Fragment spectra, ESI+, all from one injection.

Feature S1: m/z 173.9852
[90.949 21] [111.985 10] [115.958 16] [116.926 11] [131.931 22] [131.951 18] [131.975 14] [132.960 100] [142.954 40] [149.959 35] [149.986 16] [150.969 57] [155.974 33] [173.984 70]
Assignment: Likely inorganic or metal-containing ion. (p = 0.80). It comes off at 13.9 min.

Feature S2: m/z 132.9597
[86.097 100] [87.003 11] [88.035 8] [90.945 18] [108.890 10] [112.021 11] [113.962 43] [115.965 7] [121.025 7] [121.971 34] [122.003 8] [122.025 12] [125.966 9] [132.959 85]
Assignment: Likely inorganic or metal-containing ion. (p = 0.80). It comes off at 13.7 min.

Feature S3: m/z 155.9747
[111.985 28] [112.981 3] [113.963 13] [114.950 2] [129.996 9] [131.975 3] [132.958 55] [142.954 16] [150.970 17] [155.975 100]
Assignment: Likely inorganic or metal-containing ion. (p = 0.80). It comes off at 13.8 min.

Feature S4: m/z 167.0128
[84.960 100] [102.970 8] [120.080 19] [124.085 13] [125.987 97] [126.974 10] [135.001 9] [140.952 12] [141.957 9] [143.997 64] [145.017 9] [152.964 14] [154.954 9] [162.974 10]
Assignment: Likely inorganic or metal-containing ion. (p = 0.80). It comes off at 13.7 min.

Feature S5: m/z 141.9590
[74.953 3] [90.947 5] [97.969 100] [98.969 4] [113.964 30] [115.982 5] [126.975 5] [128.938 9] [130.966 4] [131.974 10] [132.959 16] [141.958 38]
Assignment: Likely inorganic or metal-containing ion. (p = 0.80). It comes off at 13.9 min.

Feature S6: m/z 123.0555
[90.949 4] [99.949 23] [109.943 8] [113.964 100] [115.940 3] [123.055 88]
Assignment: Tentative composition C6H7N2O+. Some main peaks are unassigned, so the spectrum may be mixed. It comes off at 13.7 min.

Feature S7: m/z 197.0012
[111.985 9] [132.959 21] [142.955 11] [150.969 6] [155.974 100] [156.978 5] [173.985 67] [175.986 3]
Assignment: Likely inorganic or metal-containing ion. (p = 0.80). It comes off at 13.9 min.

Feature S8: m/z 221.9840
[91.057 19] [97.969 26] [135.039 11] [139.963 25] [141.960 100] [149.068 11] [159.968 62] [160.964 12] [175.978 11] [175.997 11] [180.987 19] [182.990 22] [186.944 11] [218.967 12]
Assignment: Likely inorganic or metal-containing ion. (p = 0.65). It comes off at 14.0 min.

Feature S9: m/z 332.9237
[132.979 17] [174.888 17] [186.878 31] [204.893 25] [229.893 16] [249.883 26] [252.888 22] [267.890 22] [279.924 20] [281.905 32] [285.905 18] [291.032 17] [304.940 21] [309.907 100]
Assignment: Likely inorganic or metal-containing ion. (p = 0.65). It comes off at 14.0 min.

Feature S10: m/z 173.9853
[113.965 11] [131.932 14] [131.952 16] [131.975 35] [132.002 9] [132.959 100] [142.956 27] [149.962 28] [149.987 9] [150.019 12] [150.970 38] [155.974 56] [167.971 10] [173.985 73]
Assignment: Likely inorganic or metal-containing ion. (p = 0.80). It comes off at 13.8 min.

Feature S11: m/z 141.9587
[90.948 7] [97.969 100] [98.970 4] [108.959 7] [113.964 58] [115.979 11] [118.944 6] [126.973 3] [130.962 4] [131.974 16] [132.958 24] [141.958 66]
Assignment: Likely inorganic or metal-containing ion. (p = 0.80). It comes off at 13.9 min.

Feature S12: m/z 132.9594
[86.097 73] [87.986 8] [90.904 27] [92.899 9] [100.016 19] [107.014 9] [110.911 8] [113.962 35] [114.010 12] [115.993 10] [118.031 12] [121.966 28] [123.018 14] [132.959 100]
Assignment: Likely inorganic or metal-containing ion. This scan alone may not settle the call. (p = 0.78). It comes off at 13.9 min.

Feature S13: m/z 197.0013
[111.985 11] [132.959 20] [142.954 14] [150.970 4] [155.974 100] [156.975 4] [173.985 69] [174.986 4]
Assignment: Likely inorganic or metal-containing ion. (p = 0.80). It comes off at 13.8 min.

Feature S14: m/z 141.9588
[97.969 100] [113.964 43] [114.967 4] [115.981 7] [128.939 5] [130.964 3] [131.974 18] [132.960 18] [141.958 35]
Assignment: Likely inorganic or metal-containing ion. (p = 0.80). It comes off at 14.0 min.

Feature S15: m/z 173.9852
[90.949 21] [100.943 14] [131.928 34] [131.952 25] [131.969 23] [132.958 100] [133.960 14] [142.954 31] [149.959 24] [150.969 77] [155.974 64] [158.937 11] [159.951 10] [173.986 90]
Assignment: Likely inorganic or metal-containing ion. (p = 0.80). It comes off at 13.9 min.

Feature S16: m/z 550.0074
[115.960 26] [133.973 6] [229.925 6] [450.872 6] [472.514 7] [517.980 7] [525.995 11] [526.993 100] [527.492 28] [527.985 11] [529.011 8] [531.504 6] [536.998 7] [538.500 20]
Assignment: Likely inorganic or metal-containing ion. (p = 0.65). It comes off at 13.7 min.

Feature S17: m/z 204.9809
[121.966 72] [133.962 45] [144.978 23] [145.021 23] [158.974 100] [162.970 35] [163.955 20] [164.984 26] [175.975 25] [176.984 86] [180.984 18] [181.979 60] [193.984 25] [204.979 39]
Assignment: Likely inorganic or metal-containing ion. (p = 0.65). It comes off at 13.9 min.

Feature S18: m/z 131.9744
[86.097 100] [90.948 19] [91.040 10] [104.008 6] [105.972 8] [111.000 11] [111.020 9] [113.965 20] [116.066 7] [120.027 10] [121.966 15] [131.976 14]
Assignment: Reads as iron adduct ion (FeC2H6NO2+). (p = 0.95). It comes off at 14.0 min.

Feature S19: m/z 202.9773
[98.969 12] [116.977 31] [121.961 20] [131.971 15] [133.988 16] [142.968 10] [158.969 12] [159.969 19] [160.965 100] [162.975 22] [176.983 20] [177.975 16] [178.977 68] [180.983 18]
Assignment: Likely inorganic or metal-containing ion. (p = 0.65). It comes off at 13.8 min.

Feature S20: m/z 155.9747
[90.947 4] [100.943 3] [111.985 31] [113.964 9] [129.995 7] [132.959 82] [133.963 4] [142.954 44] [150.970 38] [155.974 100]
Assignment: Likely inorganic or metal-containing ion. (p = 0.80). It comes off at 13.8 min.

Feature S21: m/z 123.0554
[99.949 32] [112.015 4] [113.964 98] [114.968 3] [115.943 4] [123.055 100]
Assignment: Tentative composition C6H7N2O+. It comes off at 13.7 min.

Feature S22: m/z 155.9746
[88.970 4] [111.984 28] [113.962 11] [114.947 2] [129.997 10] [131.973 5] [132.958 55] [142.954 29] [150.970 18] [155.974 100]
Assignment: Likely inorganic or metal-containing ion. (p = 0.80). It comes off at 13.8 min.

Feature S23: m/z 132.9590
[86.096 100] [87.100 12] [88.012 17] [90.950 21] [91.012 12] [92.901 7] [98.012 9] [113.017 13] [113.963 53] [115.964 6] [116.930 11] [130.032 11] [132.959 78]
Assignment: Reads as iron adduct ion (FeC2H5O3+). (p = 0.97). It comes off at 13.9 min.

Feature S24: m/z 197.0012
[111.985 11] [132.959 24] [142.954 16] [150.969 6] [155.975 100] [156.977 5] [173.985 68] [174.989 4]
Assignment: Likely inorganic or metal-containing ion. (p = 0.80). It comes off at 13.9 min.

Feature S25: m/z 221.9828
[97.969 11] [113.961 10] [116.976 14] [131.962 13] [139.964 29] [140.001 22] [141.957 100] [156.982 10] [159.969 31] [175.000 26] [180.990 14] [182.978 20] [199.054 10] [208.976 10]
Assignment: Likely inorganic or metal-containing ion. (p = 0.65). It comes off at 14.0 min.

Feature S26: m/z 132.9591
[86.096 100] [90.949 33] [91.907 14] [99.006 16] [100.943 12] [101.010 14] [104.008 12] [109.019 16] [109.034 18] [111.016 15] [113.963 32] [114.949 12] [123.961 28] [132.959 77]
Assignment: Likely inorganic or metal-containing ion. This scan alone may not settle the call. (p = 0.76). It comes off at 13.9 min.

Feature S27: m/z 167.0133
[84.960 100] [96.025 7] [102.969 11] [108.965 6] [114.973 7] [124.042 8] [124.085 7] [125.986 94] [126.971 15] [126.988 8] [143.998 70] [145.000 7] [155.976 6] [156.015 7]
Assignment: Likely inorganic or metal-containing ion. This scan alone may not settle the call. (p = 0.78). It comes off at 13.7 min.

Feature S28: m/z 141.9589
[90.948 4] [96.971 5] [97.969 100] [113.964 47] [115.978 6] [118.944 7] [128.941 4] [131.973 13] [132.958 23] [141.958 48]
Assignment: Likely inorganic or metal-containing ion. (p = 0.80). It comes off at 14.0 min.

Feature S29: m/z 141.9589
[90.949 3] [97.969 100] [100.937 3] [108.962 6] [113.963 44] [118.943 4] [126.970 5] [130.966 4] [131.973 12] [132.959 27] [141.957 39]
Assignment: Likely inorganic or metal-containing ion. (p = 0.80). It comes off at 13.9 min.

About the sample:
Sample origin: Mus musculus
Instrument: Bruker impact HD (Q-TOF)
Study design: Maternal and fetal metabolites of pregnant mice at embryonic day 16.5 were profiled by LC-MS.
Sample: time: embryonic day 16.5
Title: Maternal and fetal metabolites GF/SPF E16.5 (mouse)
